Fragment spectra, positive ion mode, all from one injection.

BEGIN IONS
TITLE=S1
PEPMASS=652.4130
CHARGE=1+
87.044 19 C4H7O2+
89.060 100 C4H9O2+ from *CCOCCO
133.086 70 C6H13O3+ from *CCOCCOCCO
136.116 5
167.826 4
177.112 11 C8H17O4+ from *CCOCCOCCOCCO
191.044 5
200.803 4
349.870 5
412.763 5
473.347 4 C26H49O7+
552.411 5
END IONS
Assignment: Likely HO-PEG14-OH, OCCOCCOCCOCCOCCOCCOCCOCCOCCOCCOCCOCCOCCOCCO (C28H58O15, [M+NH4]+). Likely class: Organooxygen compounds. Estimated probability 0.84. Eluted at 74 s.
Possible structures for C28H58O15 [M+NH4]+ (probability): HO-PEG14-OH, OCCOCCOCCOCCOCCOCCOCCOCCOCCOCCOCCOCCOCCOCCO (0.84) | none of these (0.16)

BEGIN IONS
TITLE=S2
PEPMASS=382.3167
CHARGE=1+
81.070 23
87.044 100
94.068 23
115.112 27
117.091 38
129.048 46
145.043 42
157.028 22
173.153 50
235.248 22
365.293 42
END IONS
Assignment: Fragments with one fitting formula: 87.044 C4H7O2+, 81.070 C6H9+. No confident formula. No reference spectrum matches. Eluted at 125 s.

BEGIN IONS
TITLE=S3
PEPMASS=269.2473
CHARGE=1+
80.948 18
81.070 29 C6H9+
83.086 36 C6H11+
90.977 85
95.086 53 C7H11+
97.101 18 C7H13+
98.984 15
107.086 27 C8H11+
109.101 100 C8H13+
111.117 29 C8H15+
121.101 33 C9H13+
123.117 69 C9H15+
135.117 15 C10H15+
136.062 14
137.133 41 C10H17+
149.133 13
158.964 31
163.149 33
164.931 12
191.180 31 C14H23+ loss of C3H10O2
233.227 15 C17H29+ loss of 2 H2O
269.246 17 C17H33O2+ (precursor)
END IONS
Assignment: C17H33O2+; most likely C17H32O2 as [M+H]+. No structure assigned. Estimated probability 0.83. Eluted at 141 s.

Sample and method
Acquired on: Q Exactive
Method: C18 UHPLC, Q Exactive, positive mode
Run type: blank
Study: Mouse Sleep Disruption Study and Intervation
